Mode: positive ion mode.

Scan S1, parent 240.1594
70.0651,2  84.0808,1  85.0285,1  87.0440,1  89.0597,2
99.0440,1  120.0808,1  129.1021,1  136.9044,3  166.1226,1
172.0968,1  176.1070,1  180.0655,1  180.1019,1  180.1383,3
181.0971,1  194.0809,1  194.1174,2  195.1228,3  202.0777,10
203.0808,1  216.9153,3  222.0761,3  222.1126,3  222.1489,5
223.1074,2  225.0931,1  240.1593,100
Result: Ion formula probably C13H22NO3+. The call may need more than this one scan. Retention 95 s.

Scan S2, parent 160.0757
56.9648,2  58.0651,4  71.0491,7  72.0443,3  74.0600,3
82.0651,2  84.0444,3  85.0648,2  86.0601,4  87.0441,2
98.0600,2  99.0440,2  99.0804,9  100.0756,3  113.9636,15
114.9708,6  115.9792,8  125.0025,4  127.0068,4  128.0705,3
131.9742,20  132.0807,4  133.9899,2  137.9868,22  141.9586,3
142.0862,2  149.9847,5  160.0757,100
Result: Ion formula probably C10H10NO+. The call may need more than this one scan. Retention 98 s.

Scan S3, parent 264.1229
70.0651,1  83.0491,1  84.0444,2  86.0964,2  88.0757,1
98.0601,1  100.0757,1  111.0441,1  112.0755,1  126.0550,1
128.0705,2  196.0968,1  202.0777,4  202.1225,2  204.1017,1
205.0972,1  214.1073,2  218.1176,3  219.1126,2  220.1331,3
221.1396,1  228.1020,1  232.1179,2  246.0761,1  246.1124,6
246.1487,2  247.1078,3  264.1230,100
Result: Ion formula probably C14H18NO4+. Confidence 0.89. Retention 105 s.
Peaks:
- 70.0651 C4H8N+ (loss of C10H10O4)
- 83.0491 C5H7O+ (loss of C9H11NO3)
- 84.0444 C4H6NO+ (loss of C10H12O3)
- 86.0964 C5H12N+ (loss of C9H6O4)
- 88.0757 C4H10NO+ (loss of C10H8O3)
- 98.0601 C5H8NO+ (loss of C9H10O3)
- 100.0757 C5H10NO+ (loss of C9H8O3)
- 111.0441 C6H7O2+ (loss of C8H11NO2)
- 112.0755 C6H10NO+ (loss of C8H8O3)
- 126.0550 C6H8NO2+ (loss of C8H10O2)
- 128.0705 C6H10NO2+ (loss of C8H8O2)
- 196.0968 C10H14NO3+ (loss of C4H4O)
- 202.1225 C13H16NO+ (loss of CH2O3)
- 204.1017 C12H14NO2+ (loss of C2H4O2)
- 214.1073 C10H16NO4+ (loss of C4H2)
- 218.1176 C13H16NO2+ (loss of CH2O2)
- 220.1331 C13H18NO2+ (loss of CO2)
- 228.1020 C14H14NO2+ (loss of 2 H2O)
- 246.1124 C14H16NO3+ (loss of H2O)
- 264.1230 C14H18NO4+ (precursor)

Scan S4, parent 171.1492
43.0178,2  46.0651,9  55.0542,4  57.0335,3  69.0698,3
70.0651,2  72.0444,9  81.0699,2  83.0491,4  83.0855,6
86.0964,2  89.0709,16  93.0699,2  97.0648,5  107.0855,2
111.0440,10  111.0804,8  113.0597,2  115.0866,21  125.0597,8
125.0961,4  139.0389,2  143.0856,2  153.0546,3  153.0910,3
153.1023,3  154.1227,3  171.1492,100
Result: Likely formula C9H18N2O ([M+H]+, ion C9H19N2O+). Confidence 0.85. Retention 111 s.
Structure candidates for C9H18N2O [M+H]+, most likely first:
- 3-Cyclohexyl-1,1-dimethylurea, CN(C)C(=O)NC1CCCCC1, p=0.20
- something else, p=0.80
Peaks:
- 43.0178 C2H3O+ (loss of C7H16N2)
- 46.0651 C2H8N+ (loss of C7H11NO)
- 55.0542 C4H7+ (loss of C5H12N2O)
- 57.0335 C3H5O+ (loss of C6H14N2)
- 69.0698 C5H9+ (loss of C4H10N2O)
- 70.0651 C4H8N+ (loss of C5H11NO)
- 72.0444 C3H6NO+ (loss of C6H13N)
- 81.0699 C6H9+ (loss of C3H10N2O)
- 83.0491 C5H7O+ (loss of C4H12N2)
- 83.0855 C6H11+ (loss of C3H8N2O)
- 86.0964 C5H12N+ (loss of C4H7NO)
- 89.0709 C3H9N2O+ (loss of C6H10)
- 93.0699 C7H9+ (loss of C2H10N2O)
- 97.0648 C6H9O+ (loss of C3H10N2)
- 107.0855 C8H11+ (loss of CH8N2O)
- 111.0804 C7H11O+ (loss of C2H8N2)
- 115.0866 C5H11N2O+ (loss of C4H8)
- 125.0961 C8H13O+ (loss of CH6N2)
- 154.1227 C9H16NO+ (loss of NH3)
- 171.1492 C9H19N2O+ (precursor)

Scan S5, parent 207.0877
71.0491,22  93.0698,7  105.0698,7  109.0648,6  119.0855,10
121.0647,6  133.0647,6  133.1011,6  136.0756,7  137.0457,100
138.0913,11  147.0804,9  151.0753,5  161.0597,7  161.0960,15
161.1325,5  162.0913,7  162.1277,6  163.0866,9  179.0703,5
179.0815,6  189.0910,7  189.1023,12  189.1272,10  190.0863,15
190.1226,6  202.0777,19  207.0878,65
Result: Ion formula probably C9H11N4O2+. The call may need more than this one scan. Confidence 0.84. Retention 114 s.
Structure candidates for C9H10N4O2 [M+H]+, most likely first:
- CC(=O)CCn1cnc2c(=O)[nH]cnc21 (in silico), p=0.09
- CC(=O)CCn1cnc2nc[nH]c(=O)c21 (in silico), p=0.05
- 9-(oxolan-2-yl)-1H-purin-6-one, O=c1[nH]cnc2c1ncn2C1CCCO1, p=0.03
- something else, p=0.83
Peaks:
- 71.0491 C4H7O+ (loss of C5H4N4O)
- 93.0698 C7H9+ (loss of C2H2N4O2)
- 109.0648 C7H9O+ (loss of C2H2N4O)
- 136.0756 C8H10NO+ (loss of CHN3O)
- 137.0457 C5H5N4O+ (loss of C4H6O)
- 207.0878 C9H11N4O2+ (precursor)

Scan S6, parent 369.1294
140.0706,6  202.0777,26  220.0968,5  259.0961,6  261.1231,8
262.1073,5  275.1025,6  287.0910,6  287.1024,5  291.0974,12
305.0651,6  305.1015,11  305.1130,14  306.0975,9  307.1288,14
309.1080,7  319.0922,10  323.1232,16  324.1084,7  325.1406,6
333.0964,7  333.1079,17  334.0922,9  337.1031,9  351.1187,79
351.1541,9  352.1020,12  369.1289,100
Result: Likely formula C16H20N2O8 ([M+H]+, ion C16H21N2O8+). This scan alone may not settle the call. Confidence 0.78. Retention 119 s.
Peaks:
- 140.0706 C7H10NO2+
- 220.0968 C12H14NO3+ (loss of C4H7NO5)
- 259.0961 C15H15O4+ (loss of CH6N2O4)
- 261.1231 C14H17N2O3+ (loss of C2H4O5)
- 262.1073 C14H16NO4+ (loss of C2H5NO4)
- 275.1025 C14H15N2O4+ (loss of C2H6O4)
- 287.1024 C15H15N2O4+ (loss of CH6O4)
- 291.0974 C14H15N2O5+ (loss of C2H6O3)
- 305.0651 C15H13O7+ (loss of CH8N2O)
- 305.1130 C15H17N2O5+ (loss of CH2O2 + H2O)
- 306.0975 C15H16NO6+ (loss of CH5NO2)
- 307.1288 C15H19N2O5+ (loss of CH2O3)
- 309.1080 C14H17N2O6+ (loss of C2H4O2)
- 319.0922 C15H15N2O6+ (loss of CH6O2)
- 323.1232 C15H19N2O6+ (loss of CH2O2)
- 324.1084 C15H18NO7+ (loss of CH3NO)
- 333.1079 C16H17N2O6+ (loss of 2 H2O)
- 334.0922 C16H16NO7+ (loss of H2O + NH3)
- 337.1031 C15H17N2O7+ (loss of CH4O)
- 351.1187 C16H19N2O7+ (loss of H2O)
- 352.1020 C16H18NO8+ (loss of NH3)
- 369.1289 C16H21N2O8+ (precursor)

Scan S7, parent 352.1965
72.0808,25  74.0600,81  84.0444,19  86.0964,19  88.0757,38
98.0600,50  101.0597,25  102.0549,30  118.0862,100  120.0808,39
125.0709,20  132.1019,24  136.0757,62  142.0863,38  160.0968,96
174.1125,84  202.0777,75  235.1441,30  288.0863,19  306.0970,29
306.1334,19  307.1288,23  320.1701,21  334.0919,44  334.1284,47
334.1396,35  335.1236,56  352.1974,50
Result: Likely formula C15H29NO8 ([M+H]+, ion C15H30NO8+). Confidence 0.71. Retention 123 s.
Peaks:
- 72.0808 C4H10N+
- 74.0600 C3H8NO+
- 84.0444 C4H6NO+
- 86.0964 C5H12N+
- 88.0757 C4H10NO+
- 98.0600 C5H8NO+
- 101.0597 C5H9O2+
- 102.0549 C4H8NO2+
- 118.0862 C5H12NO2+
- 120.0808 C8H10N+
- 132.1019 C6H14NO2+
- 136.0757 C8H10NO+
- 142.0863 C7H12NO2+
- 160.0968 C7H14NO3+ (loss of C8H16O5)
- 174.1125 C8H16NO3+ (loss of C7H14O5)
- 320.1701 C14H26NO7+ (loss of CH4O)
- 352.1974 C15H30NO8+ (precursor)

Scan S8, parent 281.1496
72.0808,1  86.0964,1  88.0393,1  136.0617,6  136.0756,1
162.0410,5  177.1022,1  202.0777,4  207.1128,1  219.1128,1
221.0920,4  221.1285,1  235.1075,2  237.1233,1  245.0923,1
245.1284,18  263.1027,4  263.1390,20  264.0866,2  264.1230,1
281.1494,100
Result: Ion formula probably C14H21N2O4+. Confidence 0.57. Retention 124 s.
Peaks:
- 72.0808 C4H10N+
- 86.0964 C5H12N+ (loss of C9H9NO4)
- 88.0393 C3H6NO2+ (loss of C11H15NO2)
- 136.0756 C8H10NO+ (loss of C6H11NO3)
- 177.1022 C10H13N2O+ (loss of C4H8O3)
- 207.1128 C11H15N2O2+ (loss of C3H6O2)
- 219.1128 C12H15N2O2+ (loss of C2H6O2)
- 221.0920 C11H13N2O3+ (loss of C3H8O)
- 221.1285 C12H17N2O2+ (loss of C2H4O2)
- 235.1075 C12H15N2O3+ (loss of C2H6O)
- 237.1233 C12H17N2O3+ (loss of C2H4O)
- 245.1284 C14H17N2O2+ (loss of 2 H2O)
- 263.1390 C14H19N2O3+ (loss of H2O)
- 264.1230 C14H18NO4+ (loss of NH3)
- 281.1494 C14H21N2O4+ (precursor)

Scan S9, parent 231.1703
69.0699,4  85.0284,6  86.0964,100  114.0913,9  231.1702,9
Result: Tentatively H-Ile-Val-OH, CCC(C)C(N)C(=O)NC(C(=O)O)C(C)C or a related isomer (C11H22N2O3, [M+H]+). Likely class: Carboxylic acids and derivatives. Confidence 0.51. Retention 128 s.
Structure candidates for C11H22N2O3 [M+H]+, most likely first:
- H-Ile-Val-OH, CCC(C)C(N)C(=O)NC(C(=O)O)C(C)C, p=0.51
- Leucylvaline, CC(C)CC(N)C(=O)NC(C(=O)O)C(C)C, p=0.06
- something else, p=0.43
Peaks:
- 69.0699 C5H9+ (loss of C6H14N2O3)
- 85.0284 C4H5O2+ (loss of C7H18N2O)
- 86.0964 C5H12N+ (loss of C6H11NO3)
- 114.0913 C6H12NO+ (loss of C5H11NO2)
- 231.1702 C11H23N2O3+ (precursor)

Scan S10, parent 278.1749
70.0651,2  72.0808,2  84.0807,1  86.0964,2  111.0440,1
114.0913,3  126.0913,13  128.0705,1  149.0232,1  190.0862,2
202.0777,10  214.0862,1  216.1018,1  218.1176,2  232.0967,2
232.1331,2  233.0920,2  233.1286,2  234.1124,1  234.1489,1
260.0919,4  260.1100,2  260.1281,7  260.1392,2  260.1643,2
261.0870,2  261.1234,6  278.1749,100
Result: Ion formula probably C16H24NO3+. Retention 132 s.

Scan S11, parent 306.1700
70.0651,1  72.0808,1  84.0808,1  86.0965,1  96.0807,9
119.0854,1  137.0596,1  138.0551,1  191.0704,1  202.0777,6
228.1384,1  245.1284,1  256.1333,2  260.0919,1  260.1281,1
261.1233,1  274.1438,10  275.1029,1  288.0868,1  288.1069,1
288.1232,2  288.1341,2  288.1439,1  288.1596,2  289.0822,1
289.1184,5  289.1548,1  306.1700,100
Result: Ion formula probably C17H24NO4+. The call may need more than this one scan. Confidence 0.74. Retention 133 s.
Peaks:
- 70.0651 C4H8N+
- 72.0808 C4H10N+
- 84.0808 C5H10N+
- 86.0965 C5H12N+
- 96.0807 C6H10N+
- 119.0854 C9H11+ (loss of C8H13NO4)
- 137.0596 C8H9O2+ (loss of C9H15NO2)
- 138.0551 C7H8NO2+ (loss of C10H16O2)
- 191.0704 C11H11O3+ (loss of C6H13NO)
- 228.1384 C15H18NO+ (loss of C2H6O3)
- 256.1333 C16H18NO2+ (loss of CH6O2)
- 260.1281 C15H18NO3+ (loss of C2H6O)
- 274.1438 C16H20NO3+ (loss of CH4O)
- 288.1596 C17H22NO3+ (loss of H2O)
- 306.1700 C17H24NO4+ (precursor)

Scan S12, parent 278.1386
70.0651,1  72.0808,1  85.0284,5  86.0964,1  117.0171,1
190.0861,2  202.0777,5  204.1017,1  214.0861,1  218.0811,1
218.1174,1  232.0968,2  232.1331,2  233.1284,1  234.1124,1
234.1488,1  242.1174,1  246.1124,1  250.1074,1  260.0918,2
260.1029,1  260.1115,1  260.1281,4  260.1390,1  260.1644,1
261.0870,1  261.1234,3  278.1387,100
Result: Ion formula probably C15H20NO4+. Confidence 0.84. Retention 135 s.
Peaks:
- 70.0651 C4H8N+
- 72.0808 C4H10N+
- 85.0284 C4H5O2+ (loss of C11H15NO2)
- 86.0964 C5H12N+ (loss of C10H8O4)
- 190.0861 C11H12NO2+ (loss of C4H8O2)
- 204.1017 C12H14NO2+ (loss of C3H6O2)
- 214.0861 C13H12NO2+ (loss of C2H8O2)
- 218.0811 C12H12NO3+ (loss of C3H8O)
- 218.1174 C13H16NO2+ (loss of C2H4O2)
- 232.0968 C13H14NO3+ (loss of C2H6O)
- 232.1331 C14H18NO2+ (loss of CH2O2)
- 234.1124 C13H16NO3+ (loss of C2H4O)
- 234.1488 C14H20NO2+ (loss of CO2)
- 242.1174 C15H16NO2+ (loss of 2 H2O)
- 246.1124 C14H16NO3+ (loss of CH4O)
- 250.1074 C13H16NO4+ (loss of C2H4)
- 260.1281 C15H18NO3+ (loss of H2O)
- 278.1387 C15H20NO4+ (precursor)

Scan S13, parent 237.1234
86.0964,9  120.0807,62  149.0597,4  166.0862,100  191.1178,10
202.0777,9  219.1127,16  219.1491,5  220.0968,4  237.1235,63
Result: Tentatively Ala-phe, CC(N)C(=O)NC(Cc1ccccc1)C(=O)O or a related isomer (C12H16N2O3, [M+H]+). Confidence 0.52. Retention 149 s.
Peaks:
- 86.0964 C5H12N+ (loss of C7H5NO3)
- 120.0807 C8H10N+ (loss of C4H7NO3)
- 149.0597 C9H9O2+ (loss of C3H8N2O)
- 166.0862 C9H12NO2+ (loss of C3H5NO)
- 191.1178 C11H15N2O+ (loss of CH2O2)
- 219.1127 C12H15N2O2+ (loss of H2O)
- 220.0968 C12H14NO3+ (loss of NH3)
- 237.1235 C12H17N2O3+ (precursor)

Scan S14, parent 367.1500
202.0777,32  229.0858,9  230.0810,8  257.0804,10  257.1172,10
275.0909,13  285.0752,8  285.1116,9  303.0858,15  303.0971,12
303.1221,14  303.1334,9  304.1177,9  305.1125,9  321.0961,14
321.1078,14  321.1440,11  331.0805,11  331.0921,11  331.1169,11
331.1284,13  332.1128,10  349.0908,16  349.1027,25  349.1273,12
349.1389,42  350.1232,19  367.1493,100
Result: Ion formula probably C17H23N2O7+. Confidence 0.85. Retention 156 s.
Peaks:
- 229.0858 C14H13O3+ (loss of C3H10N2O4)
- 230.0810 C13H12NO3+ (loss of C4H11NO4)
- 257.0804 C15H13O4+ (loss of C2H10N2O3)
- 257.1172 C16H17O3+ (loss of CH6N2O4)
- 275.0909 C15H15O5+ (loss of C2H8N2O2)
- 285.0752 C16H13O5+ (loss of CH10N2O2)
- 303.0858 C16H15O6+ (loss of CH8N2O)
- 303.0971 C15H15N2O5+ (loss of C2H8O2)
- 303.1334 C16H19N2O4+ (loss of CH2O2 + H2O)
- 304.1177 C16H18NO5+ (loss of CH5NO2)
- 305.1125 C15H17N2O5+ (loss of C2H6O2)
- 321.0961 C16H17O7+ (loss of CH6N2)
- 321.1078 C15H17N2O6+ (loss of C2H6O)
- 321.1440 C16H21N2O5+ (loss of CH2O2)
- 331.1284 C17H19N2O5+ (loss of 2 H2O)
- 332.1128 C17H18NO6+ (loss of H2O + NH3)
- 349.1389 C17H21N2O6+ (loss of H2O)
- 350.1232 C17H20NO7+ (loss of NH3)
- 367.1493 C17H23N2O7+ (precursor)

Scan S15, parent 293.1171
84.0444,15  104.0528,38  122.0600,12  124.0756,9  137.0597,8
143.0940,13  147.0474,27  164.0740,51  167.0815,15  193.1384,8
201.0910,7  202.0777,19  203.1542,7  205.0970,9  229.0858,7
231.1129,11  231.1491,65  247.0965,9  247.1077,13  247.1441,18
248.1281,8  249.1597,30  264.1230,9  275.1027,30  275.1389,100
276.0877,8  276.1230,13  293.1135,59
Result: Reads as calcium adduct ion (CaC13H21N2O3+). Confidence 0.55. Retention 159 s.

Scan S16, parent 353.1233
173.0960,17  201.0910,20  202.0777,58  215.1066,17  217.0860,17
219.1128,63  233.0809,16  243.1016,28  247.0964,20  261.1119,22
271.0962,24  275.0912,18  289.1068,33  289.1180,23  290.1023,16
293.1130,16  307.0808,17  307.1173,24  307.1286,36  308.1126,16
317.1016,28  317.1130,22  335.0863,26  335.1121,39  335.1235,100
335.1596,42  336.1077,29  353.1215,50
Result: Ion formula probably C17H21O8+. Confidence 0.70. Retention 168 s.
Peaks:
- 173.0960 C12H13O+ (loss of C5H8O7)
- 201.0910 C13H13O2+ (loss of C4H8O6)
- 215.1066 C14H15O2+ (loss of C3H6O6)
- 217.0860 C13H13O3+ (loss of C4H8O5)
- 233.0809 C13H13O4+ (loss of C4H8O4)
- 243.1016 C15H15O3+ (loss of C2H6O5)
- 247.0964 C14H15O4+ (loss of C3H6O4)
- 261.1119 C15H17O4+ (loss of C2H4O4)
- 271.0962 C16H15O4+ (loss of CH6O4)
- 275.0912 C15H15O5+ (loss of C2H6O3)
- 289.1068 C16H17O5+ (loss of CH2O2 + H2O)
- 307.0808 C15H15O7+ (loss of C2H6O)
- 307.1173 C16H19O6+ (loss of CH2O2)
- 317.1016 C17H17O6+ (loss of 2 H2O)
- 335.1121 C17H19O7+ (loss of H2O)
- 353.1215 C17H21O8+ (precursor)

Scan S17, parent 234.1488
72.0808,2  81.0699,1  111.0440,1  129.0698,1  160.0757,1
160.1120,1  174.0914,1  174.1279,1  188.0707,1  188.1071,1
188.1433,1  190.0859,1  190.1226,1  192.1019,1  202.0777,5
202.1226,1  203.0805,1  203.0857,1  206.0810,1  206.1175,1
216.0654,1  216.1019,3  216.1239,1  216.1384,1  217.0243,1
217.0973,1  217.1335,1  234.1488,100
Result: Ion formula probably C14H20NO2+. Retention 169 s.

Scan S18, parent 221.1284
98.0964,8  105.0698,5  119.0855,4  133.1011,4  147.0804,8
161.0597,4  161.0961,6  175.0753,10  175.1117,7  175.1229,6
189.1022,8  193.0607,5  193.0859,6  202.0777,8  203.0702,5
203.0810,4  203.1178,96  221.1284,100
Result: Likely formula C12H16N2O2 ([M+H]+, ion C12H17N2O2+). This scan alone may not settle the call. Confidence 0.81. Retention 169 s.
Peaks:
- 98.0964 C6H12N+ (loss of C6H5NO2)
- 105.0698 C8H9+ (loss of C4H8N2O2)
- 119.0855 C9H11+ (loss of C3H6N2O2)
- 133.1011 C10H13+ (loss of C2H4N2O2)
- 147.0804 C10H11O+ (loss of C2H6N2O)
- 161.0597 C10H9O2+ (loss of C2H8N2)
- 161.0961 C11H13O+ (loss of CH4N2O)
- 175.0753 C11H11O2+ (loss of CH6N2)
- 175.1229 C11H15N2+ (loss of CH2O2)
- 189.1022 C11H13N2O+ (loss of CH4O)
- 203.1178 C12H15N2O+ (loss of H2O)
- 221.1284 C12H17N2O2+ (precursor)

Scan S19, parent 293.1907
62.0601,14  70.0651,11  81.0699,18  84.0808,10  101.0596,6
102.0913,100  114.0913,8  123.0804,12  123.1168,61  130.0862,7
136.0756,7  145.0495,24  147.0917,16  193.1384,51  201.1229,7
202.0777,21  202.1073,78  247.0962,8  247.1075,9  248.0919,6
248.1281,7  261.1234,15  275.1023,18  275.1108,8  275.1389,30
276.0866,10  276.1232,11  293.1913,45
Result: By mass alone: 130.0862 C6H12NO2+, 114.0913 C6H12NO+, 102.0913 C5H12NO+, 101.0596 C5H9O2+, 84.0808 C5H10N+, 81.0699 C6H9+, 70.0651 C4H8N+, 62.0601 C2H8NO+. Retention 175 s.

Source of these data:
MS platform: Orbitrap Exploris 120
Preparation in this study: Positive mode LC-MS/MS on an Orbitrap Exploris 120, data-dependent MS2 acquisition.
Method: positive mode, MS2, Orbitrap Exploris 120
Material: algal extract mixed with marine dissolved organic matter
Title: DOM Interlab LCMS Study - Lab 19
